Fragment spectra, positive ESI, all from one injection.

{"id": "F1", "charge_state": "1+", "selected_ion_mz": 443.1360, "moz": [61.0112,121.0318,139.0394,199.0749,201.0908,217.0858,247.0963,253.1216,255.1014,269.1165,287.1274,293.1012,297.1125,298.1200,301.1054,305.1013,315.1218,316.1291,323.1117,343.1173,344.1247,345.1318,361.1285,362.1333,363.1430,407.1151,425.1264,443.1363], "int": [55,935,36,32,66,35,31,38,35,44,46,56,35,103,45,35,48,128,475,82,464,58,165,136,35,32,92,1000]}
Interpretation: Likely formula C20H26O9S ([M+H]+, ion C20H27O9S+). Estimated probability 0.71. Eluted at 2.1 min.
Peak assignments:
443.1363 precursor
425.1264 C20H25O8S+ loss of H2O
361.1285 C19H21O7+ loss of CH6O2S
344.1247 C19H20O6+•
343.1173 C19H19O6+
298.1200 C18H18O4+•
287.1274 C17H19O4+
269.1165 C17H17O3+
253.1216 C17H17O2+
201.0908 C13H13O2+
121.0318 C4H9O2S+
61.0112 C2H5S+

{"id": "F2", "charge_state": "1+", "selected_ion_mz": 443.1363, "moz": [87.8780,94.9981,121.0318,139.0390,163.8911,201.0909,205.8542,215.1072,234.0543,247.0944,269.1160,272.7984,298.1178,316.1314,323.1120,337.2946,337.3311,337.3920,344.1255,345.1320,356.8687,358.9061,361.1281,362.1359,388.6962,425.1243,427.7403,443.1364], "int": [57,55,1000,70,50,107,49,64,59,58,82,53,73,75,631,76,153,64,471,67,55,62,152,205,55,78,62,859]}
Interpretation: Likely formula C20H26O9S ([M+H]+, ion C20H27O9S+). Estimated probability 0.71. Eluted at 2.6 min.
Peak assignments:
443.1364 precursor
362.1359 C19H22O7+•
361.1281 C19H21O7+ loss of CH6O2S
344.1255 C19H20O6+•
323.1120 C16H19O7+
215.1072 C14H15O2+
201.0909 C13H13O2+
139.0390 C7H7O3+
121.0318 C4H9O2S+
94.9981 CH3O5+

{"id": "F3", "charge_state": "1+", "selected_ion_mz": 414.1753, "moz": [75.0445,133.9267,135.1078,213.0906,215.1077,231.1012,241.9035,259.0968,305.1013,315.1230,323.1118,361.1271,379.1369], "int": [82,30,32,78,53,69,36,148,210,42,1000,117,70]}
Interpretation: Ion formula probably C19H28NO9+. Estimated probability 0.74. Eluted at 3.4 min.
Peak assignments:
323.1118 C16H19O7+ loss of C3H9NO2
315.1230 C18H19O5+ loss of CH9NO4
305.1013 C16H17O6+
231.1012 C14H15O3+
215.1077 C14H15O2+
213.0906 C14H13O2+
75.0445 C3H7O2+

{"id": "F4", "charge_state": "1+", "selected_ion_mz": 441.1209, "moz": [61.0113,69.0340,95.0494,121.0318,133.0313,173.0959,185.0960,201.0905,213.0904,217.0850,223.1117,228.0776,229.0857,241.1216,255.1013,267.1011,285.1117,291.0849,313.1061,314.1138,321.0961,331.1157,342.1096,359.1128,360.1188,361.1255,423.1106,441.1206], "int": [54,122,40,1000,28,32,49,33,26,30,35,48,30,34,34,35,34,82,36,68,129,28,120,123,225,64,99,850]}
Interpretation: Likely formula C20H24O9S ([M+H]+, ion C20H25O9S+). Estimated probability 0.78. Eluted at 3.9 min.
Ranked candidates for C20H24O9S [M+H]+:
0.16 C[S+]([O-])CC(C)(O)C1OC(=O)C=C2C3(C)C4OC4C(O)C4(C)C(=O)OC(C43)C3OC231
0.84 none of these
Peak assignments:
441.1206 precursor
423.1106 C20H23O8S+ loss of H2O
359.1128 C19H19O7+ loss of CH6O2S
342.1096 C19H18O6+•
321.0961 C16H17O7+
291.0849 C19H15OS+
185.0960 C13H13O+
121.0318 C4H9O2S+
95.0494 C6H7O+
69.0340 C4H5O+
61.0113 C2H5S+

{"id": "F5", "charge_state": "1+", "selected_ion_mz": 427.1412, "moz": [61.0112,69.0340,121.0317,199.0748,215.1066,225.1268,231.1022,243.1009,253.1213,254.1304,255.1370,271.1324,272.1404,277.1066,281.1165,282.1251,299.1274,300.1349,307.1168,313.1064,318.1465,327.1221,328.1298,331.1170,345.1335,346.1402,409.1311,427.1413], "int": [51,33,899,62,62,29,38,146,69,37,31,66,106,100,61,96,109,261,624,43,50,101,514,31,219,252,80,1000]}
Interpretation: Likely formula C20H26O8S ([M+H]+, ion C20H27O8S+). Estimated probability 0.85. Eluted at 4.3 min.
Peak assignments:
427.1413 precursor
409.1311 C20H25O7S+ loss of H2O
345.1335 C19H21O6+ loss of CH6O2S
328.1298 C19H20O5+•
327.1221 C19H19O5+
313.1064 C18H17O5+
300.1349 C18H20O4+•
299.1274 C18H19O4+
282.1251 C18H18O3+•
281.1165 C18H17O3+
277.1066 C15H17O5+
272.1404 C17H20O3+•
271.1324 C17H19O3+
243.1009 C15H15O3+
231.1022 C14H15O3+
215.1066 C14H15O2+
199.0748 C13H11O2+
121.0317 C4H9O2S+
61.0112 C2H5S+

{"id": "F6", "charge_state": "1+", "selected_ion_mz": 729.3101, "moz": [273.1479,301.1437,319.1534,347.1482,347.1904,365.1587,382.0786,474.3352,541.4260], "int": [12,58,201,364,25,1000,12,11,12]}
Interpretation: Possibly a dimer of the ion at 365.1587. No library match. Formula candidates: C38H49O14+ 0.81. The first would be C38H48O14 as [M+H]+. Assuming C38H49O14+: assigned ions: 365.1587 C19H25O7+, 347.1482 C19H23O6+, 319.1534 C18H23O5+, 301.1437 C18H21O4+. Eluted at 4.3 min.

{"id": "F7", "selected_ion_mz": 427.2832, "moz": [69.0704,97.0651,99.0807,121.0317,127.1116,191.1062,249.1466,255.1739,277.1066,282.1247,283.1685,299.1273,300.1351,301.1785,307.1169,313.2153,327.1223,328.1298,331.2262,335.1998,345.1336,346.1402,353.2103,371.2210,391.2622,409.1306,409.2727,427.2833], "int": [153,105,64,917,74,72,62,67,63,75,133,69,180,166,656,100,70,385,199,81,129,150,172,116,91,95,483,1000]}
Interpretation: Ion formula probably C27H39O4+. Eluted at 4.4 min.

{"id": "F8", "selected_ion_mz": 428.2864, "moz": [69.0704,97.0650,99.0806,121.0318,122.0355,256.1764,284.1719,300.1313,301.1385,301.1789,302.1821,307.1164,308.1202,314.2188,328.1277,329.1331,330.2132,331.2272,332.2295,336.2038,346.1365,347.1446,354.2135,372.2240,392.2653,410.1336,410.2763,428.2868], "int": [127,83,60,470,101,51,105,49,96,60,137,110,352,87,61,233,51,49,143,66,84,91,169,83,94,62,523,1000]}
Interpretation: Ion formula probably C27H39O4+. The selected precursor is its M+1 isotope peak. Eluted at 4.4 min.

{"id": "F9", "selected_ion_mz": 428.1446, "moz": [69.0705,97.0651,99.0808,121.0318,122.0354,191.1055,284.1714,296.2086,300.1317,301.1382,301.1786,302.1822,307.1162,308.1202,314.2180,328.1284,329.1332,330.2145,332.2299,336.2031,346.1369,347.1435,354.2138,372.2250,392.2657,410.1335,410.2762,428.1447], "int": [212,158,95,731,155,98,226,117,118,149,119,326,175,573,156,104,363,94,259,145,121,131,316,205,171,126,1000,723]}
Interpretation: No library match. No formula scored well. By mass alone: 99.0808 C6H11O+, 97.0651 C6H9O+, 69.0705 C5H9+. Eluted at 4.4 min.

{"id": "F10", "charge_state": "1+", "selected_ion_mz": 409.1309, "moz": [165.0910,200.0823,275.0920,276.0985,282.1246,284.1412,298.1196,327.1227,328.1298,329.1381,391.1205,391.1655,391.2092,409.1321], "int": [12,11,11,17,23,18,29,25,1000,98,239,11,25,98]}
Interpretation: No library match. Formula candidates: C20H25O7S+ 0.89. The first would be C20H24O7S as [M+H]+. Assuming C20H25O7S+: fragments: 391.1205 C20H23O6S+, 329.1381 C19H21O5+. Losses from the precursor: H2O to 391.1205. Eluted at 4.4 min.

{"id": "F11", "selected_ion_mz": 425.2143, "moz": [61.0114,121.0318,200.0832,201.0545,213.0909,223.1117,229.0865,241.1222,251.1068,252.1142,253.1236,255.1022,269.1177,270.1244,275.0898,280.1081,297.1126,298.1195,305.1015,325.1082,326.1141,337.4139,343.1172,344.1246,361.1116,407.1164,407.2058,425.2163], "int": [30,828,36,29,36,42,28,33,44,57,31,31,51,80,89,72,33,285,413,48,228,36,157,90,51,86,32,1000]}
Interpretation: Ion formula probably C20H34NaO8+. This ion alone may not settle the call. Eluted at 4.5 min.

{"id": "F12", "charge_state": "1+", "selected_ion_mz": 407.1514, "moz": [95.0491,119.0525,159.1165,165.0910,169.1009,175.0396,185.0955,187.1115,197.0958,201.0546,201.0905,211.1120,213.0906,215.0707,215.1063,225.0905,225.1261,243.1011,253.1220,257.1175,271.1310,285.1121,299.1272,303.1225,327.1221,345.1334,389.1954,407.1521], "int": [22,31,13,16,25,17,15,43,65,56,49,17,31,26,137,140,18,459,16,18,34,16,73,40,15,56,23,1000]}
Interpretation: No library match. Formula candidates: C21H27O6S+ 0.33. By mass alone: 169.1009 C13H13+. Eluted at 4.5 min.

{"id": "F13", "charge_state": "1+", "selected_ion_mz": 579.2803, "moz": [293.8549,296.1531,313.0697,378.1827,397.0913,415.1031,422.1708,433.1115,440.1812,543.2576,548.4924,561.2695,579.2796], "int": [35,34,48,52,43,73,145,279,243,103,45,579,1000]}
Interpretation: Ion formula probably C30H43O11+. A better scan would help confirm this. Eluted at 4.5 min.

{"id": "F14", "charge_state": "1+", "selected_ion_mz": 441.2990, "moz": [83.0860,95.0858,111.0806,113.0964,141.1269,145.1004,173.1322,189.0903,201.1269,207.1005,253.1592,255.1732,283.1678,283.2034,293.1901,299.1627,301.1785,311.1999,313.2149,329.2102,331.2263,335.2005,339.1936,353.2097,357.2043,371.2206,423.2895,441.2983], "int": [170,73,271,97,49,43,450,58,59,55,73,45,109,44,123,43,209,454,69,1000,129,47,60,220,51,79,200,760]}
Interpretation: Composition C28H41O4+; not identified further. Estimated probability 0.97. Eluted at 4.7 min.
Peak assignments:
441.2983 precursor
423.2895 C28H39O3+ loss of H2O
331.2263 C21H31O3+
311.1999 C21H27O2+
293.1901 C21H25O+
253.1592 C18H21O+
201.1269 C14H17O+
189.0903 C12H13O2+
173.1322 C13H17+
145.1004 C11H13+
141.1269 C9H17O+
113.0964 C7H13O+
111.0806 C7H11O+
95.0858 C7H11+
83.0860 C6H11+

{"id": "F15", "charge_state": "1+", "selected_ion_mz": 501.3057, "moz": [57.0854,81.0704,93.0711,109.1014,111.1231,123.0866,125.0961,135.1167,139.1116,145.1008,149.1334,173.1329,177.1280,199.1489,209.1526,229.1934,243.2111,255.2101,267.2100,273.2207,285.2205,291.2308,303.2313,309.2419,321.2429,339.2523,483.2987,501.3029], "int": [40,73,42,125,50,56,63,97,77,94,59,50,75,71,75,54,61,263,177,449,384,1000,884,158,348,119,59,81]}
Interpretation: Likely formula C26H44O9 ([M+H]+, ion C26H45O9+). Class: Prenol lipids. Estimated probability 0.70. Eluted at 4.7 min.
Peak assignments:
501.3029 precursor
339.2523 C20H35O4+
321.2429 C20H33O3+
309.2419 C19H33O3+
303.2313 C20H31O2+
273.2207 C19H29O+
267.2100 C20H27+
255.2101 C19H27+
243.2111 C18H27+
199.1489 C15H19+
177.1280 C12H17O+
173.1329 C13H17+
149.1334 C11H17+
145.1008 C11H13+
139.1116 C9H15O+
135.1167 C10H15+
125.0961 C8H13O+
109.1014 C8H13+
81.0704 C6H9+

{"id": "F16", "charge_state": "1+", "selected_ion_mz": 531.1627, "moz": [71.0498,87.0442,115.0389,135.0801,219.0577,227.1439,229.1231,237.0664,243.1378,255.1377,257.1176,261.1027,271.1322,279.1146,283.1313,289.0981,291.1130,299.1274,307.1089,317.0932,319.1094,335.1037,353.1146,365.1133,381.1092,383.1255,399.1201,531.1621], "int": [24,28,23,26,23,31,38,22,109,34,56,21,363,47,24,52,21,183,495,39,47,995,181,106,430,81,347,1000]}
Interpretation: Likely formula C24H31ClO11 ([M+H]+, ion C24H32ClO11+). Class: Naphthopyrans. Estimated probability 0.76. Eluted at 4.8 min.
Ranked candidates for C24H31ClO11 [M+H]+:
0.28 CC(C)c1oc(=O)cc2c1C(OC1OCC(O)(CO)C1O)C1OC(=O)C3(C)C(O)C(O)C(Cl)C2(C)C13
0.72 none of these
Peak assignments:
531.1621 precursor
399.1201 C19H24ClO7+
383.1255 C19H24ClO6+
381.1092 C19H22ClO6+
353.1146 C18H22ClO5+
335.1037 C18H20ClO4+
319.1094 C18H20ClO3+
307.1089 C17H20ClO3+
299.1274 C18H19O4+
279.1146 C16H20ClO2+
271.1322 C17H19O3+
257.1176 C16H17O3+
243.1378 C16H19O2+

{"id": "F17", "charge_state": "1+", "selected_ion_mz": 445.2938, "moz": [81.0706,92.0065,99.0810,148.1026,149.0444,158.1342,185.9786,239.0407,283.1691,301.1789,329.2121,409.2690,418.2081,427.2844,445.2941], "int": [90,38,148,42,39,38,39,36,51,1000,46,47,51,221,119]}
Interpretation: Composition C27H41O5+; not identified further. Eluted at 4.8 min.

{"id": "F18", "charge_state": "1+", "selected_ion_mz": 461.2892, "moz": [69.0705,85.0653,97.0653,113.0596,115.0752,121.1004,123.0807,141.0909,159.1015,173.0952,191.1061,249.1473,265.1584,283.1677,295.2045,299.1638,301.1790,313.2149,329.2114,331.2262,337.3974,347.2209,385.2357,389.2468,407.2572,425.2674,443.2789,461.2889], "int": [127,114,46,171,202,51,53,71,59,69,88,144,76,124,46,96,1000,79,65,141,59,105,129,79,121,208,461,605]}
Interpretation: Composition C27H41O6+; not identified further. Eluted at 4.9 min.

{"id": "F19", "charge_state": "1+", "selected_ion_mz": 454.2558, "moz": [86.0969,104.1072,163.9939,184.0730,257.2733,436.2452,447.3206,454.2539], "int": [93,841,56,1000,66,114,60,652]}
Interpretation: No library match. Formula candidates: C20H41NO8P+ 0.84; C25H37NNaO5+ 0.12. The first would be C20H40NO8P as [M+H]+. Assuming C20H41NO8P+: main product ions: 436.2452 C20H39NO7P+, 184.0730 C5H15NO4P+, 104.1072 C5H14NO+, 86.0969 C5H12N+. Losses from the precursor: H2O to 436.2452. Eluted at 5.1 min.

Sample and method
Species: Podocarpus macrophyllus
MS platform: Orbitrap Fusion
Material: stem
Setting: botanical garden, adult live plants
Title: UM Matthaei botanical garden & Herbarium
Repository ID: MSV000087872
